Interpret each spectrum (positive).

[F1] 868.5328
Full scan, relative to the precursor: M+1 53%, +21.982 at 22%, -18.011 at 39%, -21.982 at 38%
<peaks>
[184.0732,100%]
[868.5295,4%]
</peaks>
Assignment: Ion formula probably C46H79NO12P+. (p = 0.69). Observed at 3.7 min. Energy setting: 30.
Peak formulas, by exact mass: 184.0732 C5H15NO4P+; 868.5295 C46H79NO12P+ precursor

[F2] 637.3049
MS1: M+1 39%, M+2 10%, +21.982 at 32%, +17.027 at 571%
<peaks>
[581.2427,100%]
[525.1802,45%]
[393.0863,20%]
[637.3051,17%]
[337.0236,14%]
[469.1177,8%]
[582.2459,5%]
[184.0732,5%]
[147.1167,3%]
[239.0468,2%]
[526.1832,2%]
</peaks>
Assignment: Ion formula probably C33H51O8P2+. (p = 0.58). Observed at 3.7 min. Energy setting: 30.
Structure candidates for C33H50O8P2 [M+H]+, most likely first: CC(C)(C)c1ccc(OP2(=O)OCC3(CO2)COP(=O)(Oc2ccc(C(C)(C)C)cc2C(C)(C)C)OC3)c(C(C)(C)C)c1, p=0.47; something else, p=0.53
Peak formulas, by exact mass: 337.0236 C11H15O8P2+; 393.0863 C15H23O8P2+; 469.1177 C21H27O8P2+; 525.1802 C25H35O8P2+; 581.2427 C29H43O8P2+ (loss of C4H8); 637.3051 C33H51O8P2+ precursor

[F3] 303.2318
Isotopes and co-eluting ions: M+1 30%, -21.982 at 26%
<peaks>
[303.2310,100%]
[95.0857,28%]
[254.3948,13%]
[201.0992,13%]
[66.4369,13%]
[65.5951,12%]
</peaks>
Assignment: Composition C20H31O2+; not identified further. This scan alone may not settle the call. Observed at 3.7 min. Energy setting: 30.

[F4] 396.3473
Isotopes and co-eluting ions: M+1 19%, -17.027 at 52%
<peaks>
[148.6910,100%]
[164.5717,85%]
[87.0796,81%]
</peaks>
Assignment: Ion formula probably C24H46NO3+. This scan alone may not settle the call. Much of the strong signal is not assigned to this ion. Observed at 3.7 min. Energy setting: 30.

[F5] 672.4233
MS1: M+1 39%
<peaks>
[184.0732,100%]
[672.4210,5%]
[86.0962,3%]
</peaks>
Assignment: Likely formula C35H62NO9P ([M+H]+, ion C35H63NO9P+). Likely class: Glycerophospholipids. (p = 0.85). Observed at 3.7 min. Energy setting: 30.
Peak formulas, by exact mass: 184.0732 C5H15NO4P+; 672.4210 C35H63NO9P+ precursor

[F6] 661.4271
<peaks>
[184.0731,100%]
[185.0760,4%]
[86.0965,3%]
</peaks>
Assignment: A weak lead: PS 28:1, C34H64NO10P, [M+H-H2O]+. The selected precursor is its M+1 isotope peak. (p = 0.56). Observed at 3.6 min. Energy setting: 30.

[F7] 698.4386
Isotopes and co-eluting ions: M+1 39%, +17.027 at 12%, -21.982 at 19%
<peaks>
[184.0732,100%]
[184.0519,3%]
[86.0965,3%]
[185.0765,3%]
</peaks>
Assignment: Ion formula probably C35H66NNaO9P+. Another ion of the same compound would help confirm this. (p = 0.72). Observed at 3.6 min. Energy setting: 30.

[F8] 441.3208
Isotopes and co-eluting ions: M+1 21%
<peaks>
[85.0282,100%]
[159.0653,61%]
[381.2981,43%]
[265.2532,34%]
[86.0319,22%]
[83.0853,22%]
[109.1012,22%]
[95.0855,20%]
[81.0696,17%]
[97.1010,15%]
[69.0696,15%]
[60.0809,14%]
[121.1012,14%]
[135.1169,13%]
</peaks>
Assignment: Ion formula probably C25H45O6+. Observed at 3.7 min. Energy setting: 30.
Peak formulas, by exact mass: 69.0696 C5H9+; 81.0696 C6H9+; 83.0853 C6H11+; 85.0282 C4H5O2+; 95.0855 C7H11+; 97.1010 C7H13+; 109.1012 C8H13+; 121.1012 C9H13+; 135.1169 C10H15+; 159.0653 C7H11O4+

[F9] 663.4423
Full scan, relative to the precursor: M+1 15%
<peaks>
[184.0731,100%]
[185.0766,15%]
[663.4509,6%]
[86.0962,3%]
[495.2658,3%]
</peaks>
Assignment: A weak lead: PS O-28:2, C34H64NO9P, [M+H]+. The selected precursor is its M+1 isotope peak. (p = 0.69). Observed at 3.7 min. Energy setting: 30.

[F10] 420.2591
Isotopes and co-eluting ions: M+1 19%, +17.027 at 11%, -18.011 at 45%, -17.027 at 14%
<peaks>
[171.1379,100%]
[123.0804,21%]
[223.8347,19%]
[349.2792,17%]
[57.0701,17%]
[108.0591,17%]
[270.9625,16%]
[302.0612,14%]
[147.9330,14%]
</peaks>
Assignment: Ion formula probably C20H38NO8+. (p = 0.66). Observed at 3.7 min. Energy setting: 30.
Peak formulas, by exact mass: 57.0701 C4H9+; 123.0804 C8H11O+; 171.1379 C10H19O2+

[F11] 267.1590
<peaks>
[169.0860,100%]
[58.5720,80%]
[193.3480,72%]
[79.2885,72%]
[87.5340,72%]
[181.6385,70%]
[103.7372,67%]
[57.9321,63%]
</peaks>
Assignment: Ion formula probably C15H23O4+. This scan alone may not settle the call. Much of the strong signal is not assigned to this ion. The spectrum may be mixed. Observed at 3.7 min. Energy setting: 30.

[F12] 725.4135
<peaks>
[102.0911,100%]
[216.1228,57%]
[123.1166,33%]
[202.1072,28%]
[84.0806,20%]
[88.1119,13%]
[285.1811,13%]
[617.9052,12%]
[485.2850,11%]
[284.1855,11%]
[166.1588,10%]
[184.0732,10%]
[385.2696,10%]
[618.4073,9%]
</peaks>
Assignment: Fragments with one fitting formula: 166.1588 C11H20N+, 123.1166 C9H15+, 102.0911 C5H12NO+, 88.1119 C5H14N+, 84.0806 C5H10N+. Commonly read as 84.0806 (lysine or pipecolate immonium), though other structures fit. Candidate ion formulas, none certain: C37H62N2O10P+, score 0.10. The spectrum may be mixed. Observed at 3.7 min. Energy setting: 30.

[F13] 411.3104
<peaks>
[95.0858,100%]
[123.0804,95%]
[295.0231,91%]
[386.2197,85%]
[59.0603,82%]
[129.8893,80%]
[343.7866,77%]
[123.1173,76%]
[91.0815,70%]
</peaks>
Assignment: Ion formula probably C24H43O5+. Much of the strong signal is not assigned to this ion. The spectrum may be mixed. Observed at 3.6 min. Energy setting: 30.

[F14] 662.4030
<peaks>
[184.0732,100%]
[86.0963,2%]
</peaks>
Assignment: Likely formula C33H60NO10P ([M+H]+, ion C33H61NO10P+). Likely class: Glycerophospholipids. (p = 0.90) The spectrum may be mixed. Observed at 3.6 min. Energy setting: 30.
Peak formulas, by exact mass: 184.0732 C5H15NO4P+

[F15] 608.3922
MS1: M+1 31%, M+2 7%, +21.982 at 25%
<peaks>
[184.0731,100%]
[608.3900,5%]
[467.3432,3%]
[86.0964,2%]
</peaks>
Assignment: A weak lead: PC 22:1;O, C30H58NO9P, [M+H]+. (p = 0.76). Observed at 3.6 min. Energy setting: 30.
Peak formulas, by exact mass: 184.0731 C5H15NO4P+; 608.3900 C30H59NO9P+ precursor

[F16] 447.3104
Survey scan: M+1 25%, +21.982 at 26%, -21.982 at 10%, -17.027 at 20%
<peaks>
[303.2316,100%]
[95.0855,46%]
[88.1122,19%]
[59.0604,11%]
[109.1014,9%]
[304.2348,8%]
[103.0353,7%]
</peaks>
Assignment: Ion formula probably C27H43O5+. (p = 0.85). Observed at 3.6 min. Energy setting: 30.
Structure candidates for C27H42O5 [M+H]+, most likely first: CC(C)=CCCC(C)C1CCC(C)c2c1cc(C)c(OC1OC(C)C(O)C(O)C1C)c2O, p=0.08; CC(C)CCCC(C)C1CCC2C(=CC(=O)OC3(C)CCC(O)CC3=O)C(=O)CCC21C, p=0.04; something else, p=0.88
Peak formulas, by exact mass: 95.0855 C7H11+; 109.1014 C8H13+; 303.2316 C20H31O2+

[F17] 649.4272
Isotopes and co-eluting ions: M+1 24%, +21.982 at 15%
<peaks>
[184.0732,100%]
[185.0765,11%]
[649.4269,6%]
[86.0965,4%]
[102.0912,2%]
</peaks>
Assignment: Ion formula probably C33H63NO9P+. Observed at 3.6 min. Energy setting: 30.

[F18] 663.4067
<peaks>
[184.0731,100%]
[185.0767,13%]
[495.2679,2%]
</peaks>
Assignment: Probably PS 27:2, C33H60NO10P, as [M+H]+. The selected precursor is its M+1 isotope peak. (p = 0.82) The spectrum may be mixed. Observed at 3.7 min. Energy setting: 30.

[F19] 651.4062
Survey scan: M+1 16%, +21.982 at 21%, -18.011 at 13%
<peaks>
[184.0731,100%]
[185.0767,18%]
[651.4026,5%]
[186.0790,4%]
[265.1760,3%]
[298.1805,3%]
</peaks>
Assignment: Probably PC 24:2;O2, C32H61NO10P, as [M]+. The selected precursor is its M+1 isotope peak. (p = 0.89). Observed at 3.7 min. Energy setting: 30.

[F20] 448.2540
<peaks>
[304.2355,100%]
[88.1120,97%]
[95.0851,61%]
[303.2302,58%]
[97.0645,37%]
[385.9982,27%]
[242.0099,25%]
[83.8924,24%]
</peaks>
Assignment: Fragments with one fitting formula: 97.0645 C6H9O+, 95.0851 C7H11+, 88.1120 C5H14N+. The spectrum may be mixed. Observed at 3.6 min. Energy setting: 30.

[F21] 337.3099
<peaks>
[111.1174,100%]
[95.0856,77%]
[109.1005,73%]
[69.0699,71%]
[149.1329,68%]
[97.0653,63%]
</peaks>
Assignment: A weak lead: FA 22:2, C22H40O2, [M+H]+. (p = 0.65) The spectrum may be mixed. Observed at 3.6 min. Energy setting: 30.
Peak formulas, by exact mass: 69.0699 C5H9+; 95.0856 C7H11+; 97.0653 C6H9O+; 109.1005 C8H13+; 111.1174 C8H15+; 149.1329 C11H17+

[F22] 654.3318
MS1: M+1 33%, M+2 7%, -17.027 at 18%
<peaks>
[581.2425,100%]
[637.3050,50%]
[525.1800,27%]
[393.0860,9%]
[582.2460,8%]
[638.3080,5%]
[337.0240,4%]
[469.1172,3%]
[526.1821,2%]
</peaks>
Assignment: Tentatively CC(C)(C)c1ccc(OP2(=O)OCC3(CO2)COP(=O)(Oc2ccc(C(C)(C)C)cc2C(C)(C)C)OC3)c(C(C)(C)C)c1 or a related isomer (C33H50O8P2, [M+NH4]+). This scan alone may not settle the call. (p = 0.51). Observed at 3.7 min. Energy setting: 30.
Structure candidates for C33H50O8P2 [M+NH4]+, most likely first: CC(C)(C)c1ccc(OP2(=O)OCC3(CO2)COP(=O)(Oc2ccc(C(C)(C)C)cc2C(C)(C)C)OC3)c(C(C)(C)C)c1, p=0.36; CC(C)(C)c1cccc(C(C)(C)C)c1OP1(=O)OCC2(CO1)COP(=O)(Oc1c(C(C)(C)C)cccc1C(C)(C)C)OC2 (in silico), p=0.05; something else, p=0.59
Peak formulas, by exact mass: 337.0240 C11H15O8P2+; 393.0860 C15H23O8P2+; 525.1800 C25H35O8P2+; 581.2425 C29H43O8P2+ (loss of C4H11N); 637.3050 C33H51O8P2+ (loss of NH3)

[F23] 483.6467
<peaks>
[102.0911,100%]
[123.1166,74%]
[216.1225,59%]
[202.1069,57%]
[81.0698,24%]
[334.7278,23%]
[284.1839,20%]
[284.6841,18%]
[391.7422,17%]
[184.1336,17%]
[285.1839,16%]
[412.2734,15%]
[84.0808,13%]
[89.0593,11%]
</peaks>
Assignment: Fragments with one fitting formula: 123.1166 C9H15+, 102.0911 C5H12NO+, 89.0593 C4H9O2+, 84.0808 C5H10N+, 81.0698 C6H9+. The spectrum may be mixed. Observed at 3.6 min. Energy setting: 30.

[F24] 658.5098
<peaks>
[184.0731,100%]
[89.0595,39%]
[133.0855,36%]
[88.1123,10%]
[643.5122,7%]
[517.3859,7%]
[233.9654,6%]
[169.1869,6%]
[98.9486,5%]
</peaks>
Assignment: Fragments with one fitting formula: 133.0855 C6H13O3+, 89.0595 C4H9O2+, 88.1123 C5H14N+. Commonly read as 133.0855 (polyethylene glycol unit), 89.0595 (polyethylene glycol unit), though other structures fit. The spectrum may be mixed. Observed at 3.7 min. Energy setting: 30.

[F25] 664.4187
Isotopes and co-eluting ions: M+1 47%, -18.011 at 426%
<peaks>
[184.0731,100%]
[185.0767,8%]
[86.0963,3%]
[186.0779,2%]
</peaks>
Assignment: Ion formula probably C33H63NO10P+. Another ion of the same compound would help confirm this. (p = 0.65). Observed at 3.7 min. Energy setting: 30.
Peak formulas, by exact mass: 184.0731 C5H15NO4P+

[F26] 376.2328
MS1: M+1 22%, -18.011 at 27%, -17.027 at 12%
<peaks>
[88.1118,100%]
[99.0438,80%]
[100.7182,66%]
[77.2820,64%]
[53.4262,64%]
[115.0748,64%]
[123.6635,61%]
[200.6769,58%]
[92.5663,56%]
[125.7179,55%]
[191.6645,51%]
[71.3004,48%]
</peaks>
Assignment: Ion formula probably C18H34NO7+. This scan alone may not settle the call. Much of the strong signal is not assigned to this ion. Observed at 3.7 min. Energy setting: 30.

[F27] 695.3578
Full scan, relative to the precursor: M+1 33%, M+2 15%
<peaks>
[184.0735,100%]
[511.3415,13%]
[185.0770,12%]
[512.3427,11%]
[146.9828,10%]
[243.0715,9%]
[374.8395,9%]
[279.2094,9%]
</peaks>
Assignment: Ion formula probably C35H57N2O8P2+. Another ion of the same compound would help confirm this. (p = 0.63). Observed at 3.7 min. Energy setting: 30.
Peak formulas, by exact mass: 184.0735 C5H15NO4P+; 279.2094 C21H27+

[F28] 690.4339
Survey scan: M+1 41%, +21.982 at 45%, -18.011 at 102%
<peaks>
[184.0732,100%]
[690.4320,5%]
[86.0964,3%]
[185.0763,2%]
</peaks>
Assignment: A weak lead: PS 29:2, C35H64NO10P, [M+H]+. (p = 0.56). Observed at 3.6 min. Energy setting: 30.
Peak formulas, by exact mass: 184.0732 C5H15NO4P+; 690.4320 C35H65NO10P+ precursor

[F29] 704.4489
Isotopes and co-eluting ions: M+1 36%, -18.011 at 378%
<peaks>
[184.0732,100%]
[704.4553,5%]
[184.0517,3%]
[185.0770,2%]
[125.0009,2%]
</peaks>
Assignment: A weak lead: PC 28:3;O2, C36H66NO10P, [M+H]+. (p = 0.64). Observed at 3.7 min. Energy setting: 30.
Peak formulas, by exact mass: 184.0732 C5H15NO4P+; 704.4553 C36H67NO10P+ precursor

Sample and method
Sample origin: Caenorhabditis elegans
Instrument: Thermo Orbitrap ID-X Tribrid
Sample metadata: method: positive mode lipidomics, C18; material: whole worms (day 1 adults); medium: NGM plates with OP50, 51 mM NaCl; time: day 1 adult; genotype: osm-8(dr170) mutant; sample source: C.Elegans tissue
Dataset: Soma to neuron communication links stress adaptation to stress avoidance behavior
